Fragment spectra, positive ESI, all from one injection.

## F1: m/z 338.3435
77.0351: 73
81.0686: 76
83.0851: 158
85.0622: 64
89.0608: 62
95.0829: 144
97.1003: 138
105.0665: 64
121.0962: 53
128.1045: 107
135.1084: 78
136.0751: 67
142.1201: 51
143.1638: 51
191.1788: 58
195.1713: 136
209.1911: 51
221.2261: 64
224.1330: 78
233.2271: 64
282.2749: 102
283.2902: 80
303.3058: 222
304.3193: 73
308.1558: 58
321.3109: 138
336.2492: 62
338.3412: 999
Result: Ion formula probably C22H44NO+. Eluted at 8.9 min.

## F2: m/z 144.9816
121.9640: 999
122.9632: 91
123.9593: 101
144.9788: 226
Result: Ion C2H7ClO3P+, likely [M+H]+ of C2H6ClO3P; structure open. Some main peaks are unassigned, so the spectrum may be mixed. Eluted at 10.0 min.

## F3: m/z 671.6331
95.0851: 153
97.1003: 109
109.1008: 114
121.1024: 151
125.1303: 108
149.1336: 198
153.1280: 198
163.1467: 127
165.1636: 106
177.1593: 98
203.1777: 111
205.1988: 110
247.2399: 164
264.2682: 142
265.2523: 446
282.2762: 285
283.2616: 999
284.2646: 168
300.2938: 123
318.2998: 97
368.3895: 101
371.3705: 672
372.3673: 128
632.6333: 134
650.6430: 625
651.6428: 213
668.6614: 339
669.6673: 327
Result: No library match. No confident formula. Eluted at 8.4 min.

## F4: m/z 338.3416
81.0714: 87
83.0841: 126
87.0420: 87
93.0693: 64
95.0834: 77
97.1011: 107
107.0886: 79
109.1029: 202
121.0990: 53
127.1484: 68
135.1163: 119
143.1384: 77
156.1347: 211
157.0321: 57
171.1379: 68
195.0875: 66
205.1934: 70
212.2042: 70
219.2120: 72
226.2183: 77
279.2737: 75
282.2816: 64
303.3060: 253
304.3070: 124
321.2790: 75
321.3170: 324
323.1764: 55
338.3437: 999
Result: The ion is C22H44NO+. Eluted at 8.9 min.

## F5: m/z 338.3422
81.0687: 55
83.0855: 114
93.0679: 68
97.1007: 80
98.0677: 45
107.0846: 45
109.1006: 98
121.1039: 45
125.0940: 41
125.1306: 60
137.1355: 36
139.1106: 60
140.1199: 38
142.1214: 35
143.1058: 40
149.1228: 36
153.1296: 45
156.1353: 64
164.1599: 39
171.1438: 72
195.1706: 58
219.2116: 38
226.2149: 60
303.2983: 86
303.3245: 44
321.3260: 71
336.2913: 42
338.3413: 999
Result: Ion formula probably C22H44NO+. Eluted at 8.4 min.

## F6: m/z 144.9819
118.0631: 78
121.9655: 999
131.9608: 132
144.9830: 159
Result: Ion formula probably C2H7ClO3P+. Some main peaks are unassigned, so the spectrum may be mixed. Eluted at 10.0 min.

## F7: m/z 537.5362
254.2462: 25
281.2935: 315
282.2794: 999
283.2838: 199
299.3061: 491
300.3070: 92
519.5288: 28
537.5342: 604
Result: [M+H]+ of C34H68N2O2; a weak lead is N-[2-(hexadecanoylamino)ethyl]hexadecanamide, CCCCCCCCCCCCCCCC(=O)NCCNC(=O)CCCCCCCCCCCCCCC or something close to it. Eluted at 9.2 min.
Ranked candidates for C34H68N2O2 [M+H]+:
- N-[2-(hexadecanoylamino)ethyl]hexadecanamide, CCCCCCCCCCCCCCCC(=O)NCCNC(=O)CCCCCCCCCCCCCCC 0.68
- none of these 0.32
Peaks:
- 281.2935 = C18H37N2+
- 282.2794 = C18H36NO+
- 299.3061 = C18H39N2O+
- 537.5342 = C34H69N2O2+ (precursor)

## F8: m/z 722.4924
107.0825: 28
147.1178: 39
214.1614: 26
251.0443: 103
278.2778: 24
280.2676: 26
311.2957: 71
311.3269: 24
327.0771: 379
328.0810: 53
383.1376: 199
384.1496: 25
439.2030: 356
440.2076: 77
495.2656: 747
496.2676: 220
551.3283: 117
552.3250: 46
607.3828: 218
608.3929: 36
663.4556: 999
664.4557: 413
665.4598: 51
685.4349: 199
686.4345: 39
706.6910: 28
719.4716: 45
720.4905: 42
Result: Ion formula probably C44H69NO5P+. Eluted at 9.2 min.
Peaks:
- 311.2957 = C20H39O2+
- 327.0771 = C18H16O4P+
- 383.1376 = C22H24O4P+
- 439.2030 = C26H32O4P+
- 495.2656 = C30H40O4P+
- 551.3283 = C34H48O4P+ loss of C10H21NO
- 552.3250 = C33H47NO4P+ loss of C11H22O
- 663.4556 = C42H64O4P+ loss of C2H5NO

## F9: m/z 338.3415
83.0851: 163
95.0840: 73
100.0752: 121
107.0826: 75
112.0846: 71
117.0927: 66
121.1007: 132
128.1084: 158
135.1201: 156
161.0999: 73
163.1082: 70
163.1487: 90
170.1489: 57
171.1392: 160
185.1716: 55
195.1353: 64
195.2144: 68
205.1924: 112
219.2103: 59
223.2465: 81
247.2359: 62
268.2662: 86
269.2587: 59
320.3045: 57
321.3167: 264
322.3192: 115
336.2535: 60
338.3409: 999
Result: Ion formula probably C22H44NO+. Eluted at 8.4 min.

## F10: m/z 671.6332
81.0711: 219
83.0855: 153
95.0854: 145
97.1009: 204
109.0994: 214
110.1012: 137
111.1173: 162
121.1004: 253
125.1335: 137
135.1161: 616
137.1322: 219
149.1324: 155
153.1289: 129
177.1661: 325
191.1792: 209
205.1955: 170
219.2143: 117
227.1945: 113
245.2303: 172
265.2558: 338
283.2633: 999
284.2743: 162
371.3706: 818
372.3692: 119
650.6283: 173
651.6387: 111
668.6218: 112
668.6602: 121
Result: Ion formula probably C45H83O3+. Eluted at 8.5 min.

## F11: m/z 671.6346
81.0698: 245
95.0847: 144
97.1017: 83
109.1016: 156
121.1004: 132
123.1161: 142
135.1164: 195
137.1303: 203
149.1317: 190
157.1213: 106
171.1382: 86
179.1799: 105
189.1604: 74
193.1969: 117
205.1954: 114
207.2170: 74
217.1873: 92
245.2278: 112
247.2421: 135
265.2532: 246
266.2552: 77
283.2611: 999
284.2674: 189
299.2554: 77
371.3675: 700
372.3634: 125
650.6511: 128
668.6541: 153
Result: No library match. Ranked ion formulas (unconfirmed): C45H83O3+ (score 0.76, explains 70%). The first would be C45H82O3 as [M+H]+. Assuming C45H83O3+: assigned ions: 371.3675 C27H47+, 283.2611 C18H35O2+, 265.2532 C18H33O+, 247.2421 C18H31+, 205.1954 C15H25+, 179.1799 C13H23+, 171.1382 C10H19O2+, 157.1213 C9H17O2+, 149.1317 C11H17+, 135.1164 C10H15+, 123.1161 C9H15+, 121.1004 C9H13+, 109.1016 C8H13+, 97.1017 C7H13+, 95.0847 C7H11+, 81.0698 C6H9+. Eluted at 8.5 min.

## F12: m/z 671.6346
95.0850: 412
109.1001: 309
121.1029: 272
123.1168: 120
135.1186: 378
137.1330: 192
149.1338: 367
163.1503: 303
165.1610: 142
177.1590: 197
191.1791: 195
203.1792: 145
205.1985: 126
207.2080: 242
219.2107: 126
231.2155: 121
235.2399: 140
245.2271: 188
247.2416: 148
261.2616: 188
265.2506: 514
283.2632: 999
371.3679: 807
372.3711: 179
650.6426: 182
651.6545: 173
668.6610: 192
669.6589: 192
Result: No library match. Ranked ion formulas (unconfirmed): C45H83O3+ (score 0.69, explains 47%). The first would be C45H82O3 as [M+H]+. Assuming C45H83O3+: fragments: 371.3679 C27H47+, 283.2632 C18H35O2+, 265.2506 C18H33O+, 247.2416 C18H31+, 245.2271 C18H29+, 219.2107 C16H27+, 203.1792 C15H23+, 191.1791 C14H23+, 137.1330 C10H17+, 123.1168 C9H15+, 109.1001 C8H13+, 95.0850 C7H11+. Eluted at 8.5 min.

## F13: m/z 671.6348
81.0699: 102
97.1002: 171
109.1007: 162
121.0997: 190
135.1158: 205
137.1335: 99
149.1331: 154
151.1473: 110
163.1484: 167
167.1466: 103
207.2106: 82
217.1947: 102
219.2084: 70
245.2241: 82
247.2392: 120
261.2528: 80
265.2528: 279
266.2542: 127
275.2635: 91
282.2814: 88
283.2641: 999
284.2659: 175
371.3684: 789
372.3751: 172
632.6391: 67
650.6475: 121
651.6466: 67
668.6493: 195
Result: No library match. Ranked ion formulas (unconfirmed): C45H83O3+ (score 0.65, explains 66%). The first would be C45H82O3 as [M+H]+. Assuming C45H83O3+: fragment formulas: 371.3684 C27H47+, 283.2641 C18H35O2+, 265.2528 C18H33O+, 217.1947 C16H25+, 207.2106 C15H27+, 163.1484 C12H19+, 151.1473 C11H19+, 149.1331 C11H17+, 135.1158 C10H15+, 109.1007 C8H13+, 97.1002 C7H13+, 81.0699 C6H9+. Eluted at 8.5 min.

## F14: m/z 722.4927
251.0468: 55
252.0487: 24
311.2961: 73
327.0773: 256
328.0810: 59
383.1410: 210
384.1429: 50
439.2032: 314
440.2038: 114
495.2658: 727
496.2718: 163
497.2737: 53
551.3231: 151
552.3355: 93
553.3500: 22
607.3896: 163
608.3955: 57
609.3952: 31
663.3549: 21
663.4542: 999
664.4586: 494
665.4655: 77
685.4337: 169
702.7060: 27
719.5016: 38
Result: Ion formula probably C44H69NO5P+. Eluted at 9.2 min.
Peaks:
- 251.0468 = C12H12O4P+
- 311.2961 = C20H39O2+
- 327.0773 = C18H16O4P+
- 439.2032 = C26H32O4P+
- 495.2658 = C30H40O4P+
- 607.3896 = C38H56O4P+ loss of C6H13NO
- 663.4542 = C42H64O4P+ loss of C2H5NO
- 665.4655 = C42H66O4P+ loss of C2H3NO

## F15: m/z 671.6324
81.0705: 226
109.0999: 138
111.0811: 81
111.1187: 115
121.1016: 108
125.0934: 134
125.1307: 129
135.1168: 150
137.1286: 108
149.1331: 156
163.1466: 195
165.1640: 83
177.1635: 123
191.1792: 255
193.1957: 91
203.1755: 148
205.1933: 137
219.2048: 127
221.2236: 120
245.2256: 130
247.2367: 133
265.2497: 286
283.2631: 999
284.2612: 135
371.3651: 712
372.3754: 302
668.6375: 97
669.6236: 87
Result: Ion formula probably C45H83O3+. Eluted at 9.0 min.
Ranked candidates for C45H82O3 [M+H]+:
- CCCCCCC(O)CCCCCCCCCCC(=O)OC1CCC2(C)C(CCC3C2CCC2(C)C(C(C)CCCC(C)C)CCC32)C1 0.10
- CCCCCCC(O)CCCCCCCCCCC(=O)OCC(C)CCCC(C)C1CCC2C3CCC4CCCCC4(C)C3CCC12C (in silico) 0.04
- none of these 0.86
Peaks:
- 81.0705 = C6H9+
- 111.0811 = C7H11O+
- 121.1016 = C9H13+
- 135.1168 = C10H15+
- 149.1331 = C11H17+
- 165.1640 = C12H21+
- 177.1635 = C13H21+
- 191.1792 = C14H23+
- 193.1957 = C14H25+
- 245.2256 = C18H29+
- 283.2631 = C18H35O2+
- 371.3651 = C27H47+
- 372.3754 = C27H48+•

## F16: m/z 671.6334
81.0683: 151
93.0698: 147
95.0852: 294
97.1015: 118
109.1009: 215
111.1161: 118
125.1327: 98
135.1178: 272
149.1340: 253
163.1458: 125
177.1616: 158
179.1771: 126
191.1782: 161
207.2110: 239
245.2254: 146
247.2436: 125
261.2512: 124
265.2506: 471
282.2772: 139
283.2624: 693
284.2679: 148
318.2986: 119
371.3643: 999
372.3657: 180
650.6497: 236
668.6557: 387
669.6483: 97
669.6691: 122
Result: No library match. Ranked ion formulas (unconfirmed): C45H83O3+ (score 0.77, explains 52%); C40H83N2O5+ (score 0.09, explains 56%). The first would be C45H82O3 as [M+H]+. Assuming C45H83O3+: peaks explained: 371.3643 C27H47+, 283.2624 C18H35O2+, 265.2506 C18H33O+, 245.2254 C18H29+, 207.2110 C15H27+, 191.1782 C14H23+, 125.1327 C9H17+, 111.1161 C8H15+, 109.1009 C8H13+, 97.1015 C7H13+, 95.0852 C7H11+, 93.0698 C7H9+. Eluted at 8.4 min.

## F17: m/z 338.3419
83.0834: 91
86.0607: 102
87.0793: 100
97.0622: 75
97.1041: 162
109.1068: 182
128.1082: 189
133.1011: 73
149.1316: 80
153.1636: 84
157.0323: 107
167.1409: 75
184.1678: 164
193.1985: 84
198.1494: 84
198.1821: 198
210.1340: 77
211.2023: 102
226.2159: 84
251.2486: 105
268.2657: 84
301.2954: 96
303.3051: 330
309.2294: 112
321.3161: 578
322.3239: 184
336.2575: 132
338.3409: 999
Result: Likely the lipid FA 22:1 amide (C22H43NO, [M+H]+). Eluted at 8.4 min.

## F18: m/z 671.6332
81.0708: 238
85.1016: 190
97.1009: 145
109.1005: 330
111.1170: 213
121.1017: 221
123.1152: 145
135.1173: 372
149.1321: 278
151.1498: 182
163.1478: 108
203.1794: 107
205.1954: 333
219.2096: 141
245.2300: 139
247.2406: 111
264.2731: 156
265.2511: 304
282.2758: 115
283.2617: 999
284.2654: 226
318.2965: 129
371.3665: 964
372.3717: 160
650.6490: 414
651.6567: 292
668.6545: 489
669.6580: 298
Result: Ion formula probably C45H83O3+. Eluted at 8.4 min.
Ranked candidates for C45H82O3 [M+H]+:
- CCCCCCC(O)CCCCCCCCCCC(=O)OC1CCC2(C)C(CCC3C2CCC2(C)C(C(C)CCCC(C)C)CCC32)C1 0.17
- CCCCCCC(O)CCCCCCCCCCC(=O)OCC(C)CCCC(C)C1CCC2C3CCC4CCCCC4(C)C3CCC12C (in silico) 0.03
- none of these 0.80
Peaks:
- 81.0708 = C6H9+
- 85.1016 = C6H13+
- 97.1009 = C7H13+
- 109.1005 = C8H13+
- 111.1170 = C8H15+
- 121.1017 = C9H13+
- 135.1173 = C10H15+
- 149.1321 = C11H17+
- 163.1478 = C12H19+
- 203.1794 = C15H23+
- 205.1954 = C15H25+
- 219.2096 = C16H27+
- 247.2406 = C18H31+
- 265.2511 = C18H33O+
- 283.2617 = C18H35O2+
- 371.3665 = C27H47+

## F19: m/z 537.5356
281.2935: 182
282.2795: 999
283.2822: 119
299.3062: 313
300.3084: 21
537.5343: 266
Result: [M+H]+ of C34H68N2O2; a weak lead is N-[2-(hexadecanoylamino)ethyl]hexadecanamide, CCCCCCCCCCCCCCCC(=O)NCCNC(=O)CCCCCCCCCCCCCCC or something close to it. Likely class: Fatty Acyls. Eluted at 9.2 min.
Ranked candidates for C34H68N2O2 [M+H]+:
- N-[2-(hexadecanoylamino)ethyl]hexadecanamide, CCCCCCCCCCCCCCCC(=O)NCCNC(=O)CCCCCCCCCCCCCCC 0.68
- none of these 0.32
Peaks:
- 281.2935 = C18H37N2+
- 282.2795 = C18H36NO+
- 299.3062 = C18H39N2O+
- 537.5343 = C34H69N2O2+ (precursor)

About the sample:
Mass spectrometer: maXis
Study design: Human fecal swab extracts from a citizen-science cohort were profiled by untargeted LC-MS/MS to explore the stool metabolome. Samples were chosen to contrast antibiotic use history and the number of different plants eaten per week. Swab and solvent blanks were run alongside the samples.
Sample metadata: run type: blank
Title: AMG 500 09202016
Accession: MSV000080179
